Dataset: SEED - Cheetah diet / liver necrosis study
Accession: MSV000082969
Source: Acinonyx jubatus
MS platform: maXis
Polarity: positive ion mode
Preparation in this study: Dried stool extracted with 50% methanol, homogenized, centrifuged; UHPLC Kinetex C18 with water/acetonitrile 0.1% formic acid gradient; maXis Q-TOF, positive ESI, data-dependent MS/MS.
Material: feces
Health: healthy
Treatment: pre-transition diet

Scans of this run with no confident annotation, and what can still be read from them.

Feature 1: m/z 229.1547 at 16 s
70.0658,18 C4H8N+;96.0806,6 C6H10N+;114.0552,10 C5H8NO2+;116.0708,4 C5H10NO2+;124.0763,4 C7H10NO+;142.0864,100 C7H12NO2+ loss of C4H9NO;143.0896,6;229.1548,85 C11H21N2O3+ (precursor)
ID: [M]+ of C11H21N2O3; best candidate, uncertain: Tmap, CC(C(=O)N1CCCC1C(=O)[O-])[N+](C)(C)C.
Structure candidates, most likely first: Tmap, CC(C(=O)N1CCCC1C(=O)[O-])[N+](C)(C)C as [M]+: 0.68; C[N+](C)(C)CCC(=O)N1CCCC1C(=O)O as [M]+ (in silico): 0.03; not listed: 0.29

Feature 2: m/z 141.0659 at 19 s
81.0450,100 C4H5N2+ from *Cc1c[nH]cn1;82.0480,8;93.0463,10;95.0605,56 C5H7N2+ loss of CH2O2;121.0405,5;123.0555,20 C6H7N2O+ loss of H2O
ID: Likely imidazole propionate, O=C(O)CCc1c[nH]cn1 (C6H8N2O2, [M+H]+). Class: Azoles.
Structure candidates for C6H8N2O2 [M+H]+, most likely first: imidazole propionate, O=C(O)CCc1c[nH]cn1: 0.71; not listed: 0.29

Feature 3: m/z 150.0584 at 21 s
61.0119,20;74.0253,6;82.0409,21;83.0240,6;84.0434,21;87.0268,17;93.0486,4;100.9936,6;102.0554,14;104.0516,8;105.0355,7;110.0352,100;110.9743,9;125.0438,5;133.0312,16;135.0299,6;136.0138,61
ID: Tentative composition C5H12NO2S+. Some main peaks are unassigned, so the spectrum may be mixed.

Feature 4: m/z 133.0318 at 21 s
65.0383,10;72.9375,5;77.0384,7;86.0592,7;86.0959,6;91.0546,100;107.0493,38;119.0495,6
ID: Tentative composition C5H9O2S+. This ion alone may not settle the call. Some main peaks are unassigned, so the spectrum may be mixed.

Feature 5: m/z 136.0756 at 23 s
77.0388,56 C6H5+ loss of C2H5NO;78.0435,6;91.0543,90 C7H7+ loss of CH3NO;92.0575,8;93.0701,19 C7H9+ loss of HNCO;94.0419,4;95.0492,25 C6H7O+ loss of C2H3N;102.0467,7;103.0544,100;104.0582,6;105.0448,26;107.0492,13 C7H7O+ loss of CH3N;119.0494,4 C8H7O+ loss of NH3;121.0647,68;122.0688,4
ID: The ion is C8H10NO+. Possibly formed in the source.

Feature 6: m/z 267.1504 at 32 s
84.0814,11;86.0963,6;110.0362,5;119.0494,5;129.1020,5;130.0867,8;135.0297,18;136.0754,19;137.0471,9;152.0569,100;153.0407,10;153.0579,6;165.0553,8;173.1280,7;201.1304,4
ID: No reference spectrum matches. No confident formula. Small ions: 136.0754 C8H10NO+, 130.0867 C6H12NO2+, 129.1020 C6H13N2O+, 86.0963 C5H12N+. Commonly read as 136.0754 (tyrosine immonium), though other structures fit.

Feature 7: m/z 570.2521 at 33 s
86.0596,5 C4H8NO+;116.0702,15 C5H10NO2+;143.0822,31 C6H11N2O2+;155.0804,5;171.0759,38 C7H11N2O3+;173.0918,25 C7H13N2O3+;183.0748,7;189.0889,6 C8H9N6+;199.1094,8;200.1031,6 C8H14N3O3+;227.1030,10 C10H15N2O4+;228.0983,25 C9H14N3O4+;244.0930,5 C9H14N3O5+;257.1252,9 C10H17N4O4+;285.1205,20 C11H17N4O5+;286.1406,100;287.1425,18;325.1469,7 C9H21N6O7+;341.1469,7;342.1424,7;343.1618,19 C14H23N4O6+;359.1561,11 C14H23N4O7+;398.1673,14 C16H24N5O7+;455.1877,12 C18H27N6O8+;456.1906,5;513.2256,8;552.2377,6;570.2521,70 C23H36N7O10+ (precursor)
ID: C23H36N7O10+; most likely C23H35N7O10 as [M+H]+. No structure assigned.

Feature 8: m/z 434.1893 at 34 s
72.0811,7 C4H10N+;110.0727,5;112.0394,4 C5H6NO2+;127.0867,23 C6H11N2O+;151.0885,4;159.0573,9;169.0978,51 C8H13N2O2+;170.0995,8;183.1134,5 C9H15N2O2+;198.1595,5 C10H20N3O+;201.0700,42;202.0742,5;235.0565,8 C8H15N2O2S2+;240.1741,7;257.1981,8 C12H25N4O2+;272.1434,8 C12H22N3O2S+;289.1700,12 C12H25N4O2S+;306.1314,10 C12H24N3O2S2+;323.1569,16 C12H27N4O2S2+;324.1640,5;347.1573,5 C14H27N4O2S2+ loss of C3H5NO2;374.1688,7 C15H28N5O2S2+ loss of C2H4O2;375.1530,5 C15H27N4O3S2+ loss of C2H5NO;392.1764,17;393.1750,4;416.1767,10;417.1673,6;434.1885,100 C17H32N5O4S2+ (precursor)
ID: C17H32N5O4S2+; most likely C17H31N5O4S2 as [M+H]+. No structure assigned. Class: Carboxylic acids and derivatives.
